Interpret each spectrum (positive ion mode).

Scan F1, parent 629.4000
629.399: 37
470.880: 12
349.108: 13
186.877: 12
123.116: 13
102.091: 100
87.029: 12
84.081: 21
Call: Fragments with one fitting formula: 123.116 C9H15+, 102.091 C5H12NO+, 84.081 C5H10N+. Possible markers: 84.081 (lysine or pipecolate immonium). Tentative formulas, best first: C32H57N2O10+ 0.48. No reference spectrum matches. RT = 157 s Collision energy 50.

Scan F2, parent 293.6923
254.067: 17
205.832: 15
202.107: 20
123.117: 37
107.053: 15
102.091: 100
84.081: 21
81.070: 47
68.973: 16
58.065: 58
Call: Fragments with one fitting formula: 84.081 C5H10N+, 81.070 C6H9+, 58.065 C3H8N+. Possible markers: 84.081 (lysine or pipecolate immonium). No confident formula. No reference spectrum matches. RT = 159 s Collision energy 50.

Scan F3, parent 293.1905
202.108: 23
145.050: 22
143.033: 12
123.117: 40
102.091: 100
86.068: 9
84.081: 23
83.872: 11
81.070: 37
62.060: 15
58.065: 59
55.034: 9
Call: Likely multiply charged ion. Another ion of the same compound would help confirm this. Estimated probability 0.90. RT = 158 s Collision energy 50.

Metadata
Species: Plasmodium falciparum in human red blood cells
MS platform: Thermo Orbitrap Exploris 240
Sample metadata: health: infected; treatment: vehicle (DMSO); material: red blood cells; time: 8 h; strain: PfD7-GFP; chromatography: HILIC; Atlantis Premier BEH Z-HILIC (100 x 2.1mm, 1.7um)
Title: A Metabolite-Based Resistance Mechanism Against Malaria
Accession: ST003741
